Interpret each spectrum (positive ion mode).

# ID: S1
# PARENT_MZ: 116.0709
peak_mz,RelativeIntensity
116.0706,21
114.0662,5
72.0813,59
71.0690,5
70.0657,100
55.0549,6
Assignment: Tentatively Proline, O=C(O)C1CCCN1 (C5H9NO2, [M+H]+). Class: Carboxylic acids and derivatives. (p = 0.68). It comes off at 0.3 min.
Peak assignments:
  116.0706 C5H10NO2+ precursor
  72.0813 C4H10N+ loss of CO2
  70.0657 C4H8N+ loss of CH2O2
  55.0549 C4H7+ loss of CH3NO2
Chance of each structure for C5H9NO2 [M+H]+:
  0.68 Proline, O=C(O)C1CCCN1
  0.04 2-imino-3-methylbutanoic acid, CC(C)C(=N)C(=O)O
  0.03 2-(prop-1-enylamino)acetic acid, CC=CNCC(=O)O
  0.25 something else

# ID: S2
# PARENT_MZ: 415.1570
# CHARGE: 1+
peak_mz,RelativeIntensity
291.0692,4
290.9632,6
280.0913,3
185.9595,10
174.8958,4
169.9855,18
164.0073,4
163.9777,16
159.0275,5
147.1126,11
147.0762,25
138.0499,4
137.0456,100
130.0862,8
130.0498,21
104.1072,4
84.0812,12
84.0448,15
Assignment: Fragments with one fitting formula: 147.1126 C6H15N2O2+, 147.0762 C5H11N2O3+, 130.0498 C5H8NO3+, 84.0812 C5H10N+, 84.0448 C4H6NO+. Commonly read as 84.0448 (glutamate or glutamine fragment), though other structures fit. It comes off at 0.3 min.

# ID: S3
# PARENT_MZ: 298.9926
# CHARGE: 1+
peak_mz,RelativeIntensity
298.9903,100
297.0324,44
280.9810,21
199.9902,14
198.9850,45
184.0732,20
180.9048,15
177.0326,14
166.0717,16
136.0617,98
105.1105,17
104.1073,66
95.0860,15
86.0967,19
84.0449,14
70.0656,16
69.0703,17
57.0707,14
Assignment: Fragments with one fitting formula: 95.0860 C7H11+, 86.0967 C5H12N+, 84.0449 C4H6NO+, 70.0656 C4H8N+, 69.0703 C5H9+, 57.0707 C4H9+. Commonly read as 70.0656 (proline immonium), though other structures fit. It comes off at 0.4 min.

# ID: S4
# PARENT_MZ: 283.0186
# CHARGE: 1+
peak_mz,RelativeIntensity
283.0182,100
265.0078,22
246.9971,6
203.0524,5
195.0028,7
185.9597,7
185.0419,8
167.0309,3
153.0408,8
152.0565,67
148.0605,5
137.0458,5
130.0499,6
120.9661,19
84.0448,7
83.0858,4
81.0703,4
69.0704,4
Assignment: Likely formula C6H13O9P ([M+Na]+, ion C6H13NaO9P+). It comes off at 0.4 min.

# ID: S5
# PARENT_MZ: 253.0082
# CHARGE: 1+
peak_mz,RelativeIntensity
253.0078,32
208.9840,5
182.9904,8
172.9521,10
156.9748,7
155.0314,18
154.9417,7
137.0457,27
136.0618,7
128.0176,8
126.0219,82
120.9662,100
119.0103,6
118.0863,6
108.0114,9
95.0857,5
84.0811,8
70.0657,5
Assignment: Mass differences fit H3PO4 to 155.0314, C5H8O4 to 120.9662. It comes off at 0.4 min.

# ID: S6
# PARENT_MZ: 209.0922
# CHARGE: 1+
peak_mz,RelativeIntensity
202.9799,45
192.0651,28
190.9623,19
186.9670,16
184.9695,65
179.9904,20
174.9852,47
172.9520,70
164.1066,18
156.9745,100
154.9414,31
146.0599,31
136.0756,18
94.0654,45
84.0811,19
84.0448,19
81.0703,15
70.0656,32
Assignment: Best ion formula, uncertain: C10H13N2O3+. Some main peaks are unassigned, so the spectrum may be mixed. It comes off at 0.4 min.

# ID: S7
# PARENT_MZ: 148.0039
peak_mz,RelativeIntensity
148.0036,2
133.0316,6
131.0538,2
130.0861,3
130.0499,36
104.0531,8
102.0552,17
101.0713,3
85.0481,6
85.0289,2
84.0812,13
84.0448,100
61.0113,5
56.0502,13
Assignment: Composition C2H7NNaO3S+; not identified further. Another ion of the same compound would help confirm this. Some main peaks are unassigned, so the spectrum may be mixed. It comes off at 0.4 min.

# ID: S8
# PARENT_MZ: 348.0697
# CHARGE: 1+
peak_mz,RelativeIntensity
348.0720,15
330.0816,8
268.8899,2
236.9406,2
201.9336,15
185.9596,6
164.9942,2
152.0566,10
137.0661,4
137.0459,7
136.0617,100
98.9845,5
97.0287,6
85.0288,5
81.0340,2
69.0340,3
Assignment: Likely 3'-AMP, Nc1ncnc2c1ncn2C1OC(CO)C(OP(=O)(O)O)C1O or a close isomer (C10H14N5O7P, [M+H]+). (p = 0.86). It comes off at 0.4 min.
Peak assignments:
  348.0720 C10H15N5O7P+ precursor
  137.0459 C5H5N4O+
  98.9845 H4O4P+
  97.0287 C5H5O2+
  85.0288 C4H5O2+
Chance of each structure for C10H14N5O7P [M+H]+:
  0.42 3'-AMP, Nc1ncnc2c1ncn2C1OC(CO)C(OP(=O)(O)O)C1O
  0.14 2'-Adenylic acid, Nc1ncnc2c1ncn2C1OC(CO)C(O)C1OP(=O)(O)O
  0.05 adenosine 5'-monophosphate, Nc1ncnc2c1ncn2C1OC(COP(=O)(O)O)C(O)C1O
  0.39 something else

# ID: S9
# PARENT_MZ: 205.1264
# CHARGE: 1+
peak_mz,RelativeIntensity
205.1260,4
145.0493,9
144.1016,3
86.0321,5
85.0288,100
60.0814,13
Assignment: Composition C9H18NO4+; not identified further. Class: Carboxylic acids and derivatives. The selected precursor is its M+1 isotope peak. (p = 0.98). It comes off at 0.4 min.

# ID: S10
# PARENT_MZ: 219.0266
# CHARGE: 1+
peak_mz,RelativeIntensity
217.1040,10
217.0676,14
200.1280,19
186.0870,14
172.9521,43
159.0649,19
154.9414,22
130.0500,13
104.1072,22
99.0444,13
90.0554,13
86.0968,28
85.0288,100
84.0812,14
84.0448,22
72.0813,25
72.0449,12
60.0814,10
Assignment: Fragments with one fitting formula: 130.0500 C5H8NO3+, 99.0444 C5H7O2+, 90.0554 C3H8NO2+, 85.0288 C4H5O2+, 84.0448 C4H6NO+, 72.0449 C3H6NO+. Commonly read as 85.0288 (the acylcarnitine marker), 84.0448 (glutamate or glutamine fragment), though other structures fit. It comes off at 0.4 min.

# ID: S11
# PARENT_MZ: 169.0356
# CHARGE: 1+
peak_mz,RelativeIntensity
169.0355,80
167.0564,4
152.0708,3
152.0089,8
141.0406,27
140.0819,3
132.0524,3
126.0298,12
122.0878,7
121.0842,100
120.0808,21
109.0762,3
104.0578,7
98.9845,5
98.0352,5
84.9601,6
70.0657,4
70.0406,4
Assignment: Best ion formula, uncertain: C5H5N4O3+. Some main peaks are unassigned, so the spectrum may be mixed. It comes off at 0.4 min.

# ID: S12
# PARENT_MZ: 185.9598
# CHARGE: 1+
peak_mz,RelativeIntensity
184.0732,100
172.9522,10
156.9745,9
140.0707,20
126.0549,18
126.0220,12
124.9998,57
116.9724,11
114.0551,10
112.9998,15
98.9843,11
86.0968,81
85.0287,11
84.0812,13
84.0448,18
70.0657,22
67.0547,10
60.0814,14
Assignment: Unknown. It comes off at 0.4 min.

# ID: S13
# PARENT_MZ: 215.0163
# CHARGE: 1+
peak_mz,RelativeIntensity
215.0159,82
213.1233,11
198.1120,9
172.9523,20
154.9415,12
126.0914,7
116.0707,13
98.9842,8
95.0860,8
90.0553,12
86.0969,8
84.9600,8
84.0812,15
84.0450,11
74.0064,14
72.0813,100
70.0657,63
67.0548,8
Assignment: No annotation. It comes off at 0.4 min.

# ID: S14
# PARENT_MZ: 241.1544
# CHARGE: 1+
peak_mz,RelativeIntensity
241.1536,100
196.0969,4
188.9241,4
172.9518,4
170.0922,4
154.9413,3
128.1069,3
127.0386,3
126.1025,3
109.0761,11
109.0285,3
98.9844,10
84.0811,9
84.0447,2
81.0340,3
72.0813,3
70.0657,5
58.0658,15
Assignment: Mass differences fit C2H7N to 196.0969. Fragments with one fitting formula: 170.0922 C7H12N3O2+, 109.0761 C6H9N2+, 84.0811 C5H10N+, 84.0447 C4H6NO+, 81.0340 C5H5O+, 72.0813 C4H10N+, 70.0657 C4H8N+, 58.0658 C3H8N+. Commonly read as 84.0811 (lysine or pipecolate immonium), 84.0447 (glutamate or glutamine fragment), 70.0657 (proline immonium), though other structures fit. It comes off at 0.4 min.

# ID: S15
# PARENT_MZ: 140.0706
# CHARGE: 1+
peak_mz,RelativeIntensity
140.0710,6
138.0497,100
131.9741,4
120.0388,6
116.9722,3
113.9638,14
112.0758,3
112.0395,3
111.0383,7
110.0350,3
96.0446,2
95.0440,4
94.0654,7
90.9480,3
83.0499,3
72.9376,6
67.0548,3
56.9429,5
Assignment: Best ion formula, uncertain: C7H10NO2+. A better scan would help confirm this. Some main peaks are unassigned, so the spectrum may be mixed. It comes off at 0.5 min.

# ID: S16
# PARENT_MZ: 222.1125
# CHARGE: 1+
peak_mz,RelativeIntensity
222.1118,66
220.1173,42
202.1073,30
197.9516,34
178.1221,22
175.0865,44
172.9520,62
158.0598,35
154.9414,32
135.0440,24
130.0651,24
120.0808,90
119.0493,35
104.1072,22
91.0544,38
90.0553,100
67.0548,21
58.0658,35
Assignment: Best ion formula, uncertain: C12H16NO3+. A better scan would help confirm this. (p = 0.84). It comes off at 0.5 min.
Peak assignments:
  222.1118 C12H16NO3+ precursor
  178.1221 C11H16NO+ loss of CO2
  158.0598 C10H8NO+ loss of C2H8O2
  135.0440 C8H7O2+ loss of C4H9NO
  130.0651 C9H8N+ loss of C3H8O3
  120.0808 C8H10N+ loss of C4H6O3
  119.0493 C8H7O+ loss of C4H9NO2
  91.0544 C7H7+ loss of C5H9NO3
  90.0553 C3H8NO2+ loss of C9H8O
  67.0548 C5H7+ loss of C7H9NO3
  58.0658 C3H8N+ loss of C9H8O3

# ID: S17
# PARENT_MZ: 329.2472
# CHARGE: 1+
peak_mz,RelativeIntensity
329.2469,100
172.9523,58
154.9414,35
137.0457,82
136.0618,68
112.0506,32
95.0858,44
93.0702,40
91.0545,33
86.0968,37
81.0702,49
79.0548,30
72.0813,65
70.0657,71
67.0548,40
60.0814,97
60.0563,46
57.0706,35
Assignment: Fragments with one fitting formula: 112.0506 C4H6N3O+, 95.0858 C7H11+, 93.0702 C7H9+, 91.0545 C7H7+, 86.0968 C5H12N+, 81.0702 C6H9+, 79.0548 C6H7+, 72.0813 C4H10N+, 70.0657 C4H8N+, 67.0548 C5H7+, 60.0814 C3H10N+, 57.0706 C4H9+. Commonly read as 91.0545 (benzyl or tropylium), 86.0968 (leucine or isoleucine immonium), 70.0657 (proline immonium), though other structures fit. It comes off at 0.5 min.

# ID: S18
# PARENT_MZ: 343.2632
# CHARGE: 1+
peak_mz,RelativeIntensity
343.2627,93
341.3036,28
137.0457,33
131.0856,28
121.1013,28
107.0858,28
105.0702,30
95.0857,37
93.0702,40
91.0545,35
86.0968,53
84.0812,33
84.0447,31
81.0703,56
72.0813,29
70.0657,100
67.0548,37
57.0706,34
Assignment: Fragments with one fitting formula: 131.0856 C10H11+, 121.1013 C9H13+, 107.0858 C8H11+, 105.0702 C8H9+, 95.0857 C7H11+, 93.0702 C7H9+, 91.0545 C7H7+, 86.0968 C5H12N+, 84.0812 C5H10N+, 84.0447 C4H6NO+, 81.0703 C6H9+, 72.0813 C4H10N+, 70.0657 C4H8N+, 67.0548 C5H7+, 57.0706 C4H9+. Commonly read as 91.0545 (benzyl or tropylium), 86.0968 (leucine or isoleucine immonium), 84.0812 (lysine or pipecolate immonium), though other structures fit. It comes off at 0.5 min.

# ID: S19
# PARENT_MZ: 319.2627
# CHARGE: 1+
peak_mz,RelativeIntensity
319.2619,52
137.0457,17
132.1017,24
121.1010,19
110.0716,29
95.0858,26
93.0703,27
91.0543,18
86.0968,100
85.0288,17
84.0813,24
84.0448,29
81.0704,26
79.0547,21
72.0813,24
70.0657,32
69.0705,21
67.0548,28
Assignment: Fragments with one fitting formula: 121.1010 C9H13+, 95.0858 C7H11+, 93.0703 C7H9+, 91.0543 C7H7+, 86.0968 C5H12N+, 85.0288 C4H5O2+, 84.0813 C5H10N+, 84.0448 C4H6NO+, 81.0704 C6H9+, 79.0547 C6H7+, 72.0813 C4H10N+, 70.0657 C4H8N+, 69.0705 C5H9+, 67.0548 C5H7+. Commonly read as 91.0543 (benzyl or tropylium), 86.0968 (leucine or isoleucine immonium), 84.0813 (lysine or pipecolate immonium), though other structures fit. It comes off at 0.5 min.

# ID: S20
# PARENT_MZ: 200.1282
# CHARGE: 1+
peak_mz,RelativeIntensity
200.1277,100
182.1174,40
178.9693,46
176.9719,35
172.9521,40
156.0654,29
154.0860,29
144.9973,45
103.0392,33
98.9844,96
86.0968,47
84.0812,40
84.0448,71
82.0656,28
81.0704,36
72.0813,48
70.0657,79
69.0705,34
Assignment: Best ion formula, uncertain: C10H18NO3+. (p = 0.87). It comes off at 0.5 min.
Peak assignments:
  200.1277 C10H18NO3+ precursor
  182.1174 C10H16NO2+ loss of H2O
  156.0654 C7H10NO3+ loss of C3H8
  154.0860 C8H12NO2+ loss of C2H6O
  103.0392 C4H7O3+ loss of C6H11N
  86.0968 C5H12N+ loss of C5H6O3
  84.0812 C5H10N+ loss of C5H8O3
  84.0448 C4H6NO+ loss of C6H12O2
  82.0656 C5H8N+ loss of C5H10O3
  81.0704 C6H9+ loss of C4H9NO3
  72.0813 C4H10N+ loss of C6H8O3
  70.0657 C4H8N+ loss of C6H10O3
  69.0705 C5H9+ loss of C5H9NO3

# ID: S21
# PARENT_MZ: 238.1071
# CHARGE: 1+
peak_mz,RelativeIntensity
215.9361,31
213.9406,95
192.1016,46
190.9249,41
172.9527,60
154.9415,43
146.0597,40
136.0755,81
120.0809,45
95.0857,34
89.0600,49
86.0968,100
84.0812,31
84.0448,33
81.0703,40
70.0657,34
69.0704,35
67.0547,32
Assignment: Best ion formula, uncertain: C12H16NO4+. (p = 0.54). It comes off at 0.5 min.
Peak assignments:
  192.1016 C11H14NO2+ loss of CH2O2
  146.0597 C9H8NO+ loss of C3H8O3
  136.0755 C8H10NO+ loss of C4H6O3
  120.0809 C8H10N+ loss of C4H6O4
  95.0857 C7H11+ loss of C5H5NO4
  89.0600 C4H9O2+ loss of C8H7NO2
  86.0968 C5H12N+ loss of C7H4O4
  84.0812 C5H10N+ loss of C7H6O4
  84.0448 C4H6NO+ loss of C8H10O3
  81.0703 C6H9+ loss of C6H7NO4
  70.0657 C4H8N+ loss of C8H8O4
  69.0704 C5H9+ loss of C7H7NO4
  67.0547 C5H7+ loss of C7H9NO4

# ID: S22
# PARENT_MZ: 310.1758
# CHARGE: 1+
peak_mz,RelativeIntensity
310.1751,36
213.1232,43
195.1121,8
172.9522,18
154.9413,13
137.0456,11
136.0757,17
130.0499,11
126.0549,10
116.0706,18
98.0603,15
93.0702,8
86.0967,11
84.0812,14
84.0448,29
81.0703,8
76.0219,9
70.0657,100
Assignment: Tentatively Pro-Pro-Pro, O=C(O)C1CCCN1C(=O)C1CCCN1C(=O)C1CCCN1 or a related isomer (C15H23N3O4, [M+H]+). (p = 0.69). It comes off at 0.5 min.
Peak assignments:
  310.1751 C15H24N3O4+ precursor
  213.1232 C10H17N2O3+ loss of C5H7NO
  136.0757 C8H10NO+ loss of C7H14N2O3
  130.0499 C5H8NO3+ loss of C10H16N2O
  126.0549 C6H8NO2+ loss of C9H16N2O2
  116.0706 C5H10NO2+ loss of C10H14N2O2
  98.0603 C5H8NO+
  93.0702 C7H9+
  86.0967 C5H12N+
  84.0812 C5H10N+
  84.0448 C4H6NO+
  81.0703 C6H9+
  70.0657 C4H8N+
Chance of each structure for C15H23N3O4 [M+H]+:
  0.69 Pro-Pro-Pro, O=C(O)C1CCCN1C(=O)C1CCCN1C(=O)C1CCCN1
  0.31 something else

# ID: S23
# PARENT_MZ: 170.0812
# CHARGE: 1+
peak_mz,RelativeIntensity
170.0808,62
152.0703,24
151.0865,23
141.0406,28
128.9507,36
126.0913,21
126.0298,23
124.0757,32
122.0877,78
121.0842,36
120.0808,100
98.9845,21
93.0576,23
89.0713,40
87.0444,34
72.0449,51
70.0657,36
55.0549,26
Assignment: Likely formula C8H11NO3 ([M+H]+, ion C8H12NO3+). A better scan would help confirm this. (p = 0.79). It comes off at 0.5 min.
Peak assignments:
  170.0808 C8H12NO3+ precursor
  152.0703 C8H10NO2+ loss of H2O
  126.0913 C7H12NO+ loss of CO2
  124.0757 C7H10NO+ loss of CH2O2
  93.0576 C6H7N+•
  87.0444 C4H7O2+ loss of C4H5NO
  72.0449 C3H6NO+ loss of C5H6O2
  70.0657 C4H8N+ loss of C4H4O3
  55.0549 C4H7+ loss of C4H5NO3
Chance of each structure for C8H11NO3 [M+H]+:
  0.18 pyridoxine, Cc1ncc(CO)c(CO)c1O
  0.04 1-(2-hydroxyethyl)-5-(hydroxymethyl)pyrrole-2-carbaldehyde, O=Cc1ccc(CO)n1CCO
  0.78 something else

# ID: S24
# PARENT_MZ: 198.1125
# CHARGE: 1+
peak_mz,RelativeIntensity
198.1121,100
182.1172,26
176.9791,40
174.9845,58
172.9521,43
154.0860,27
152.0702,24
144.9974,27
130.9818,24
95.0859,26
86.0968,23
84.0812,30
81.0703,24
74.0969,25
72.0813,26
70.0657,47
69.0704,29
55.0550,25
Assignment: Composition C10H16NO3+; not identified further. (p = 0.92). It comes off at 0.5 min.
Peak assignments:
  198.1121 C10H16NO3+ precursor
  154.0860 C8H12NO2+ loss of C2H4O
  152.0702 C8H10NO2+ loss of C2H6O
  95.0859 C7H11+ loss of C3H5NO3
  86.0968 C5H12N+ loss of C5H4O3
  84.0812 C5H10N+ loss of C5H6O3
  81.0703 C6H9+ loss of C4H7NO3
  74.0969 C4H12N+ loss of C6H4O3
  72.0813 C4H10N+ loss of C6H6O3
  70.0657 C4H8N+ loss of C6H8O3
  69.0704 C5H9+ loss of C5H7NO3
  55.0550 C4H7+ loss of C6H9NO3
Chance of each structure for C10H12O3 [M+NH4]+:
  0.11 Coniferyl alcohol, COc1cc(C=CCO)ccc1O
  0.89 something else

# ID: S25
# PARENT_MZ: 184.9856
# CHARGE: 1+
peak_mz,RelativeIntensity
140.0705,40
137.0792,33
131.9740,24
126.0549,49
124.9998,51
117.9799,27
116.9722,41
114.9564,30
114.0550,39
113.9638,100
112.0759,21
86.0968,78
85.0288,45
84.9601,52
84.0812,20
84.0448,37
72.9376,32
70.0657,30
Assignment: Unknown. It comes off at 0.5 min.

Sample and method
Organism: Mus musculus
Acquired on: Q Exactive Plus
Preparation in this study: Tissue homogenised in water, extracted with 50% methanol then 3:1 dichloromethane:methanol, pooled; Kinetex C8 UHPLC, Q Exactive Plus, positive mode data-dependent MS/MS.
Sample: health: acute Chagas disease; treatment: infected, vehicle (water); strain: C3H/HeJ; method: C8 column, positive mode, Q Exactive Plus; time: 17 days after infection; material: oesophagus
Data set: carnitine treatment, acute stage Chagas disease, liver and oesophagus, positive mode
